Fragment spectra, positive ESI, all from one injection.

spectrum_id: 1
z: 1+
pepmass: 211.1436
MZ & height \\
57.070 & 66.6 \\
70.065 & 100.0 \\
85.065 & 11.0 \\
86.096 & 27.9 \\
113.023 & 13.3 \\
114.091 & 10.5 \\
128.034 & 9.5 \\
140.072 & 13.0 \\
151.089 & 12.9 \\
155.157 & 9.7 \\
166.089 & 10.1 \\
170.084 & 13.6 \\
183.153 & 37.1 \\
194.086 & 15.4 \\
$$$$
Low-mass fragments fit 114.091 C6H12NO+, 86.096 C5H12N+, 85.065 C5H9O+, 70.065 C4H8N+, 57.070 C4H9+. Possible markers: 86.096 (leucine or isoleucine immonium), 70.065 (proline immonium). No formula scored well. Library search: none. Eluted at 2.6 min.

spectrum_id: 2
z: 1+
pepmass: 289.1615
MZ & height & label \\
86.096 & 11.3 & C5H12N+ \\
100.075 & 13.7 & C5H10NO+ loss of C5H11N5O3 \\
113.059 & 15.4 & C6H9O2+ loss of C4H12N6O2 \\
139.072 & 25.9 &  \\
151.072 & 31.2 &  \\
163.072 & 100.0 &  \\
165.088 & 25.0 &  \\
181.083 & 15.0 &  \\
195.099 & 45.9 & C7H11N6O+ loss of C3H10O3 \\
225.109 & 34.4 & C8H13N6O2+ loss of C2H8O2 \\
239.125 & 17.1 & C9H15N6O2+ loss of CH6O2 \\
257.135 & 9.6 & C9H17N6O3+ loss of CH4O \\
271.060 & 22.3 &  \\
289.159 & 10.2 & C10H21N6O4+ (precursor) \\
$$$$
C10H21N6O4+; most likely C10H20N6O4 as [M+H]+. No structure assigned. Class: Organooxygen compounds. Confidence 0.78. Eluted at 2.6 min.
Ranked candidates for C10H20N6O4 [M+H]+: COCNc1nc(NCOC)nc(N(CO)COC)n1, p=0.33 | COCN(CO)c1nc(N)nc(N(COC)COC)n1, p=0.23 | something else, p=0.44

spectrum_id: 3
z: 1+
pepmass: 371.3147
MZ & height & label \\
55.054 & 10.4 & C4H7+ \\
57.070 & 18.6 & C4H9+ (*CCCC) \\
71.086 & 22.1 & C5H11+ \\
97.101 & 21.9 & C7H13+ \\
101.060 & 45.4 & C5H9O2+ \\
111.044 & 39.3 & C6H7O2+ \\
114.127 & 26.6 &  \\
123.081 & 10.3 & C8H11O+ \\
129.054 & 77.4 & C6H9O3+ \\
141.066 & 7.6 &  \\
141.091 & 6.5 & C8H13O2+ \\
147.065 & 100.0 & C6H11O4+ \\
165.127 & 8.0 & C11H17O+ \\
335.195 & 6.8 &  \\
$$$$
[M+H]+ of C22H42O4, probably Di(2-ethylhexyl) adipate, CCCCC(CC)COC(=O)CCCCC(=O)OCC(CC)CCCC. Class: Fatty Acyls. Confidence 0.86. Eluted at 2.6 min.
Ranked candidates for C22H42O4 [M+H]+: Di(2-ethylhexyl) adipate, CCCCC(CC)COC(=O)CCCCC(=O)OCC(CC)CCCC, p=0.86 | something else, p=0.14

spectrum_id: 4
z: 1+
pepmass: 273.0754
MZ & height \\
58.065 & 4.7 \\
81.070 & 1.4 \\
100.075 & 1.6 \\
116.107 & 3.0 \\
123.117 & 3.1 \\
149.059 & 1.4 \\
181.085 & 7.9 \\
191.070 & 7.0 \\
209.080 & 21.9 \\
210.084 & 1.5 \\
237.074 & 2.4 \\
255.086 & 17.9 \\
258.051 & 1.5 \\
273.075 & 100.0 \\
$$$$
C15H13O5+; most likely C15H12O5 as [M+H]+. No structure assigned. Eluted at 2.6 min.

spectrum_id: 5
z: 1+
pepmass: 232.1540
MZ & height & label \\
81.070 & 14.3 & C6H9+ loss of C5H13NO4 \\
86.096 & 100.0 & C5H12N+ loss of C6H10O4 \\
88.076 & 24.7 & C4H10NO+ loss of C7H12O3 \\
95.086 & 14.3 & C7H11+ loss of C4H11NO4 \\
120.081 & 14.5 & C8H10N+ loss of C3H12O4 \\
141.091 & 28.3 & C8H13O2+ loss of C3H9NO2 \\
151.074 & 16.8 & C9H11O2+ loss of C2H11NO2 \\
168.102 & 15.9 & C9H14NO2+ loss of C2H8O2 \\
177.091 & 26.7 &  \\
186.084 & 20.3 &  \\
186.112 & 23.1 & C9H16NO3+ loss of C2H6O \\
191.069 & 35.6 &  \\
197.118 & 14.2 & C11H17O3+ loss of H2O + NH3 \\
205.084 & 28.9 &  \\
$$$$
Tentative composition C11H22NO4+. Class: Carboxylic acids and derivatives. A better scan would help confirm this. Confidence 0.82. Eluted at 2.6 min.

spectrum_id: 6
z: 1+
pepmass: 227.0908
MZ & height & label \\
86.096 & 3.2 &  \\
116.107 & 2.9 &  \\
121.065 & 2.5 & C8H9O+ loss of C3H6O4 \\
141.091 & 3.4 & C8H13O2+ loss of C3H2O3 \\
151.073 & 4.8 &  \\
163.940 & 2.9 &  \\
165.054 & 9.7 & C9H9O3+ loss of C2H6O2 \\
165.088 & 7.5 &  \\
167.070 & 59.4 & C9H11O3+ loss of C2H4O2 \\
168.074 & 2.4 &  \\
183.065 & 40.7 & C9H11O4+ loss of C2H4O \\
185.081 & 3.0 & C9H13O4+ loss of C2H2O \\
208.060 & 2.4 &  \\
227.091 & 100.0 & C11H15O5+ (precursor) \\
$$$$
Tentative composition C11H15O5+. Confidence 0.56. Eluted at 2.6 min.

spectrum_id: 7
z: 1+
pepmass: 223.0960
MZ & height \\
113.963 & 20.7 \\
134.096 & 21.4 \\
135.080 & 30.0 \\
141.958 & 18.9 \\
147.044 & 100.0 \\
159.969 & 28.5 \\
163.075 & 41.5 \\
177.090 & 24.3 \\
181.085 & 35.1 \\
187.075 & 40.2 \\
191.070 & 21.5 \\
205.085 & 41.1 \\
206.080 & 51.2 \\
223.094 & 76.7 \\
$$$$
Losses from the precursor: H2O to 205.085, 2 H2O to 187.075, C2H2O to 181.085, C2H4O2 to 163.075. Low-mass fragments fit 135.080 C9H11O+. No formula scored well. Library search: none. Eluted at 2.6 min.

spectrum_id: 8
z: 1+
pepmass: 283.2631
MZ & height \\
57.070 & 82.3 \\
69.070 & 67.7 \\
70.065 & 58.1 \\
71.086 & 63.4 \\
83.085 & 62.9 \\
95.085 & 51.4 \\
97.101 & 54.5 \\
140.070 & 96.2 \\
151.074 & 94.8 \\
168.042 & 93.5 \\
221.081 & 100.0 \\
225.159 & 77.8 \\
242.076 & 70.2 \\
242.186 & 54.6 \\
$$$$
Low-mass fragments fit 97.101 C7H13+, 95.085 C7H11+, 83.085 C6H11+, 71.086 C5H11+, 70.065 C4H8N+, 69.070 C5H9+, 57.070 C4H9+. Possible markers: 70.065 (proline immonium). No formula scored well. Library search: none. Eluted at 2.6 min.

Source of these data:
Species: Alternaria
Mass spectrometer: Q Exactive
Sample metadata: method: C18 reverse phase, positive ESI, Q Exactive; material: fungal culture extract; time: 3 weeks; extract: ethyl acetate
Data set: Chemical and Genetic Fungal Diversity
Repository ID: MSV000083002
